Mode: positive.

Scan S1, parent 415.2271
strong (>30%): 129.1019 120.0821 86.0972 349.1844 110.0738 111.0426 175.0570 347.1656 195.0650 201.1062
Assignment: Best ion formula, uncertain: C23H31N2O5+. This scan alone may not settle the call. tR 3.7 min.
Assigned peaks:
  86.0972 C5H12N+
  111.0426 C6H7O2+
  129.1019 C6H13N2O+
  195.0650 C10H11O4+

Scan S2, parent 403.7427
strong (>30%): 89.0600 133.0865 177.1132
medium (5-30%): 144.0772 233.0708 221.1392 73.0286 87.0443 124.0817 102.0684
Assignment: Fragments with one fitting formula: 89.0600 C4H9O2+, 87.0443 C4H7O2+, 73.0286 C3H5O2+. Often a marker: 89.0600 (polyethylene glycol unit); isomers are possible. tR 3.7 min.

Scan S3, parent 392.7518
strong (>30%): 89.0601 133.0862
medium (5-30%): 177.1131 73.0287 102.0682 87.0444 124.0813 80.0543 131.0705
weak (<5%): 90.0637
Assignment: Fragments with one fitting formula: 89.0601 C4H9O2+, 87.0444 C4H7O2+, 73.0287 C3H5O2+. Often a marker: 89.0601 (polyethylene glycol unit); isomers are possible. tR 3.7 min.

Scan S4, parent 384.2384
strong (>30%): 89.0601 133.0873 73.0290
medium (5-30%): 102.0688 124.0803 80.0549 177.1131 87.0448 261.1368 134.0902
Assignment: Candidate ion formulas, none certain: C20H34NO6+ (score 0.58, explains 67%). If C20H34NO6+: main product ions: 177.1131 C8H17O4+, 89.0601 C4H9O2+, 87.0448 C4H7O2+, 73.0290 C3H5O2+. tR 3.7 min.

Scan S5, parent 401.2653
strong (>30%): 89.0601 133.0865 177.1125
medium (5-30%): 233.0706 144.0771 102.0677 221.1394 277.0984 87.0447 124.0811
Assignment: Candidate ion formulas, none certain: C20H37N2O6+ (score 0.20, explains 64%). Fragments with one fitting formula: 89.0601 C4H9O2+, 87.0447 C4H7O2+. Often a marker: 89.0601 (polyethylene glycol unit); isomers are possible. tR 3.7 min.

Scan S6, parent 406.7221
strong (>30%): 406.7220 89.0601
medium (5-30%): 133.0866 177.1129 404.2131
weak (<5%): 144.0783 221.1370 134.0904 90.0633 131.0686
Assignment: Fragments with one fitting formula: 89.0601 C4H9O2+. Often a marker: 89.0601 (polyethylene glycol unit); isomers are possible. tR 3.7 min.

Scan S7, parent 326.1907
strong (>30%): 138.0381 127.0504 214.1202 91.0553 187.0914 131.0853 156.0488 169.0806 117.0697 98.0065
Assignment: Candidate ion formulas, none certain: C16H28N3O2S+ (score 0.23, explains 86%). Fragments with one fitting formula: 131.0853 C10H11+, 117.0697 C9H9+. tR 3.7 min.

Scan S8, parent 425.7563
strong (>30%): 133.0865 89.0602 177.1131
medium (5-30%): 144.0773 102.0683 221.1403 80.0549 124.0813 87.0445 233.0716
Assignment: Fragments with one fitting formula: 89.0602 C4H9O2+, 87.0445 C4H7O2+. Often a marker: 89.0602 (polyethylene glycol unit); isomers are possible. tR 3.7 min.

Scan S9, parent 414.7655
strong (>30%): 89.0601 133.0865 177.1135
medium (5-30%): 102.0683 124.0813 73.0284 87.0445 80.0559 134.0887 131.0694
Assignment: Fragments with one fitting formula: 89.0601 C4H9O2+, 87.0445 C4H7O2+, 73.0284 C3H5O2+. Often a marker: 89.0601 (polyethylene glycol unit); isomers are possible. tR 3.7 min.

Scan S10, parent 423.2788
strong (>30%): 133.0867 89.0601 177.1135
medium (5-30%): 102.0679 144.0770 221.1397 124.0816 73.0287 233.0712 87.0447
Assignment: Fragments with one fitting formula: 89.0601 C4H9O2+, 87.0447 C4H7O2+, 73.0287 C3H5O2+. Often a marker: 89.0601 (polyethylene glycol unit); isomers are possible. tR 3.8 min.

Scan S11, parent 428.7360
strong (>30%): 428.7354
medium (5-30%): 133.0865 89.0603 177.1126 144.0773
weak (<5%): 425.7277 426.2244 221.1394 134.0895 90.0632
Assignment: Fragments with one fitting formula: 89.0603 C4H9O2+. Often a marker: 89.0603 (polyethylene glycol unit); isomers are possible. tR 3.8 min.

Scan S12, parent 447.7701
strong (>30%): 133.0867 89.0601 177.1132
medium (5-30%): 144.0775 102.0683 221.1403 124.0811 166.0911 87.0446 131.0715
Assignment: Fragments with one fitting formula: 89.0601 C4H9O2+, 87.0446 C4H7O2+. Often a marker: 89.0601 (polyethylene glycol unit); isomers are possible. tR 3.8 min.

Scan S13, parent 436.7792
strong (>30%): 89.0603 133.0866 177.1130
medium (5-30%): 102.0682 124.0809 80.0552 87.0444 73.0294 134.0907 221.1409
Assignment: Fragments with one fitting formula: 89.0603 C4H9O2+, 87.0444 C4H7O2+, 73.0294 C3H5O2+. Often a marker: 89.0603 (polyethylene glycol unit); isomers are possible. tR 3.8 min.

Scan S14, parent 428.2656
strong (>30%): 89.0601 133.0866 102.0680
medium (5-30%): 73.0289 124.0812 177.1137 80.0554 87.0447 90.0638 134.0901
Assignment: Best ion formula, uncertain: C22H38NO7+. The call may need more than this one scan. tR 3.8 min.
Assigned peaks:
  73.0289 C3H5O2+
  87.0447 C4H7O2+
  89.0601 C4H9O2+
  133.0866 C6H13O3+

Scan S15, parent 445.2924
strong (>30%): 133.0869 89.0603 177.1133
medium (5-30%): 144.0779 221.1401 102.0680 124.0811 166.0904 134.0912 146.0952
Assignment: Fragments with one fitting formula: 89.0603 C4H9O2+. Often a marker: 89.0603 (polyethylene glycol unit); isomers are possible. tR 3.8 min.

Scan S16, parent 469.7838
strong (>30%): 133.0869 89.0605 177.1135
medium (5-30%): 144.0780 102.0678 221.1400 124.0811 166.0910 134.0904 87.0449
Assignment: Fragments with one fitting formula: 89.0605 C4H9O2+, 87.0449 C4H7O2+. Often a marker: 89.0605 (polyethylene glycol unit); isomers are possible. tR 3.8 min.

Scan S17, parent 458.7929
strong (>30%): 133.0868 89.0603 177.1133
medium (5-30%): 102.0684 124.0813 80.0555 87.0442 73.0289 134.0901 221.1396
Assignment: Fragments with one fitting formula: 89.0603 C4H9O2+, 87.0442 C4H7O2+, 73.0289 C3H5O2+. Often a marker: 89.0603 (polyethylene glycol unit); isomers are possible. tR 3.9 min.

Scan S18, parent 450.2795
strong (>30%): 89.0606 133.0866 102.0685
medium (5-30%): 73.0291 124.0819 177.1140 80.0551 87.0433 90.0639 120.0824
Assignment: Fragments with one fitting formula: 89.0606 C4H9O2+, 87.0433 C4H7O2+, 73.0291 C3H5O2+. Often a marker: 89.0606 (polyethylene glycol unit); isomers are possible. tR 3.9 min.

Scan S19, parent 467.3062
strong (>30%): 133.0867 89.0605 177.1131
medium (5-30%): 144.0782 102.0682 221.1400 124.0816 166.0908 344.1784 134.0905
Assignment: Fragments with one fitting formula: 89.0605 C4H9O2+. Often a marker: 89.0605 (polyethylene glycol unit); isomers are possible. tR 3.9 min.

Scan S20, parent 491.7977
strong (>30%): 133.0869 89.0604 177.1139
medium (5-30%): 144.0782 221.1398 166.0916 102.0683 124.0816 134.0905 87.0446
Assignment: Fragments with one fitting formula: 89.0604 C4H9O2+, 87.0446 C4H7O2+. Often a marker: 89.0604 (polyethylene glycol unit); isomers are possible. tR 3.9 min.

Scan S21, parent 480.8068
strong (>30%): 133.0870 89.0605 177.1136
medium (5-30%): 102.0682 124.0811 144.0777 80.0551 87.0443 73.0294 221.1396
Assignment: Fragments with one fitting formula: 89.0605 C4H9O2+, 87.0443 C4H7O2+, 73.0294 C3H5O2+. Often a marker: 89.0605 (polyethylene glycol unit); isomers are possible. tR 3.9 min.

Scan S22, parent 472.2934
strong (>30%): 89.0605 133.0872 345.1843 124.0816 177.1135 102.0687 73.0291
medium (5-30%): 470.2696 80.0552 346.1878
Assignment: Best ion formula, uncertain: C25H38N5O4+. Another ion of the same compound would help confirm this. tR 3.9 min.
Assigned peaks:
  73.0291 C3H5O2+

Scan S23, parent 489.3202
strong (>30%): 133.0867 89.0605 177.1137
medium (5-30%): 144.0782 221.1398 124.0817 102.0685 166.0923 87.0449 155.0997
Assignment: Fragments with one fitting formula: 89.0605 C4H9O2+, 87.0449 C4H7O2+. Often a marker: 89.0605 (polyethylene glycol unit); isomers are possible. tR 3.9 min.

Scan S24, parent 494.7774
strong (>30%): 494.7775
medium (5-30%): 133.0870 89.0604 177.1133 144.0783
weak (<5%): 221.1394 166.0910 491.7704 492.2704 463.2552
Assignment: Fragments with one fitting formula: 89.0604 C4H9O2+. Often a marker: 89.0604 (polyethylene glycol unit); isomers are possible. tR 3.9 min.

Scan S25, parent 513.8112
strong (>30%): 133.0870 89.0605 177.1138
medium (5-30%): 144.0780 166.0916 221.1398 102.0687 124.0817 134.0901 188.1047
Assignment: Fragments with one fitting formula: 89.0605 C4H9O2+. Often a marker: 89.0605 (polyethylene glycol unit); isomers are possible. tR 3.9 min.

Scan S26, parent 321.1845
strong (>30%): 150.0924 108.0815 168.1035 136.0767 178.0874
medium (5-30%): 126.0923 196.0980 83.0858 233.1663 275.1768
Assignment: Fragments with one fitting formula: 126.0923 C7H12NO+, 108.0815 C7H10N+, 83.0858 C6H11+. tR 3.9 min.

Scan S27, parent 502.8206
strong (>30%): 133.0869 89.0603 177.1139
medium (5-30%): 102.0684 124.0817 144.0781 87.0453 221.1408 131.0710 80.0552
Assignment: Fragments with one fitting formula: 89.0603 C4H9O2+, 87.0453 C4H7O2+. Often a marker: 89.0603 (polyethylene glycol unit); isomers are possible. tR 4.0 min.

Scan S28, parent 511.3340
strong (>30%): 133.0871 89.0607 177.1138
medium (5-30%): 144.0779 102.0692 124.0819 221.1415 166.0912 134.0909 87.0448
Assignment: Best ion formula, uncertain: C34H43N2O2+. Another ion of the same compound would help confirm this. tR 4.0 min.
Assigned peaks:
  87.0448 C4H7O2+

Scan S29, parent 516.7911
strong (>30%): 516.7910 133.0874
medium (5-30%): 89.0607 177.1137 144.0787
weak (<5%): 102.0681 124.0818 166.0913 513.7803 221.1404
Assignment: Fragments with one fitting formula: 89.0607 C4H9O2+. Often a marker: 89.0607 (polyethylene glycol unit); isomers are possible. tR 4.0 min.

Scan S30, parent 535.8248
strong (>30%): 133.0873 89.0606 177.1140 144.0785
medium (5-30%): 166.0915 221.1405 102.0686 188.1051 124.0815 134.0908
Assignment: Fragments with one fitting formula: 89.0606 C4H9O2+. Often a marker: 89.0606 (polyethylene glycol unit); isomers are possible. tR 4.0 min.

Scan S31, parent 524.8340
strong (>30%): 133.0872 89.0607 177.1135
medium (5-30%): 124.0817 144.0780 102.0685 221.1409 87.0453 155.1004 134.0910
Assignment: Fragments with one fitting formula: 89.0607 C4H9O2+, 87.0453 C4H7O2+. Often a marker: 89.0607 (polyethylene glycol unit); isomers are possible. tR 4.0 min.

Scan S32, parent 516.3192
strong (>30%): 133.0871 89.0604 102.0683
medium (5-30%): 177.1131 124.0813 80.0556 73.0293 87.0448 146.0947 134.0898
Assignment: Best ion formula, uncertain: C26H46NO9+. Another ion of the same compound would help confirm this. tR 4.0 min.
Assigned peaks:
  73.0293 C3H5O2+
  87.0448 C4H7O2+
  89.0604 C4H9O2+
  133.0871 C6H13O3+
  146.0947 C10H12N+
  177.1131 C8H17O4+

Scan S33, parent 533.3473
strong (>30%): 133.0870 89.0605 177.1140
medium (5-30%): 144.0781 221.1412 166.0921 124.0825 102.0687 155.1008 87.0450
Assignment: Fragments with one fitting formula: 89.0605 C4H9O2+, 87.0450 C4H7O2+. Often a marker: 89.0605 (polyethylene glycol unit); isomers are possible. tR 4.0 min.

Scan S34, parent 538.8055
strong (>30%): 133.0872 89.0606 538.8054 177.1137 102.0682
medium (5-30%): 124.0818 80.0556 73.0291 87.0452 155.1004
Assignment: Fragments with one fitting formula: 89.0606 C4H9O2+, 87.0452 C4H7O2+, 73.0291 C3H5O2+. Often a marker: 89.0606 (polyethylene glycol unit); isomers are possible. tR 4.0 min.

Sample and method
Species: Homo sapiens
Mass spectrometer: maXis
Preparation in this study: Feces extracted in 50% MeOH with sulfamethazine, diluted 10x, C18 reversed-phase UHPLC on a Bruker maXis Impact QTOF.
Run details: method: C18 RP-UHPLC, Bruker maXis Impact; treatment: with buffer; clinical group: HIV infection with opioid and methamphetamine addiction; extract: 50% methanol; material: feces
Study: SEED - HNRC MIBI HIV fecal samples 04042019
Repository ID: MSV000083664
